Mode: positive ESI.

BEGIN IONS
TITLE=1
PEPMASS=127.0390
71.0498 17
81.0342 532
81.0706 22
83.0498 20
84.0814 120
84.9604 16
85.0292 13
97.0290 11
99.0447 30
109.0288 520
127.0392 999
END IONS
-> Precursor loses H2O to 109.0288, CH2O2 to 81.0342. Small ions: 109.0288 C6H5O2+, 99.0447 C5H7O2+, 81.0342 C5H5O+. Retention time: 1.0 min.

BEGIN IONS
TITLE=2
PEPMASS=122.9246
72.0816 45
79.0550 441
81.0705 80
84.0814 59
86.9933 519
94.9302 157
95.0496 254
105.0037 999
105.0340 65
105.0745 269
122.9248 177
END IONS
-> Precursor loses CO to 94.9302. Retention time: 1.0 min.

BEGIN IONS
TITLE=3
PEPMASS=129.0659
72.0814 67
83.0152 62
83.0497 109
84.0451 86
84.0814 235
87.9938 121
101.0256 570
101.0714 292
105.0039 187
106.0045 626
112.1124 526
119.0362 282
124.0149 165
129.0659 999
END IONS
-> Best ion formula, uncertain: C5H9N2O2+. Some main peaks are unassigned, so the spectrum may be mixed. Retention time: 1.0 min.

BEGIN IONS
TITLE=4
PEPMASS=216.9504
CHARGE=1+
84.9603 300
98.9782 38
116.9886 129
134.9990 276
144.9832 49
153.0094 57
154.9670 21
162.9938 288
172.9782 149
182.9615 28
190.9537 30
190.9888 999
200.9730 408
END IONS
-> Likely inorganic or metal-containing ion. A better scan would help confirm this. Confidence 0.78. Retention time: 0.9 min.

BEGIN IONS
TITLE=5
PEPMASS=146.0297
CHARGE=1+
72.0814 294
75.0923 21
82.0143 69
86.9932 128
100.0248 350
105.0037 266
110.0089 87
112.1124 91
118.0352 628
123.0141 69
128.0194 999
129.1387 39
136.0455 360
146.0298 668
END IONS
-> Reads as magnesium adduct ion (MgC3H8NO4+). Confidence 0.95. Retention time: 0.9 min.

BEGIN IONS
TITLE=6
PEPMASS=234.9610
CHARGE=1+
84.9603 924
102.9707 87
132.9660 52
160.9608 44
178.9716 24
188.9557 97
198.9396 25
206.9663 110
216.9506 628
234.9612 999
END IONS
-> Likely inorganic or metal-containing ion. Confidence 0.80. Retention time: 0.9 min.

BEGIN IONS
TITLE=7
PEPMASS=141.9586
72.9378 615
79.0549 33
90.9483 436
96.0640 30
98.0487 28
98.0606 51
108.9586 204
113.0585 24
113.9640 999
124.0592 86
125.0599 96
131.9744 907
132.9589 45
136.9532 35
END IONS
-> Likely inorganic or metal-containing ion. Confidence 0.80. Retention time: 1.1 min.

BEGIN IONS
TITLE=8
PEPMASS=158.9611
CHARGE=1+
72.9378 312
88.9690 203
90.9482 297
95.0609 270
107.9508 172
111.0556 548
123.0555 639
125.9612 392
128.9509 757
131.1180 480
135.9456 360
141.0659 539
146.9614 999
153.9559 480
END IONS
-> Likely inorganic or metal-containing ion. A better scan would help confirm this. Confidence 0.78. Retention time: 1.0 min.

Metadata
Organism listed for the study: Streptomyces
MS platform: Q Exactive
Dataset: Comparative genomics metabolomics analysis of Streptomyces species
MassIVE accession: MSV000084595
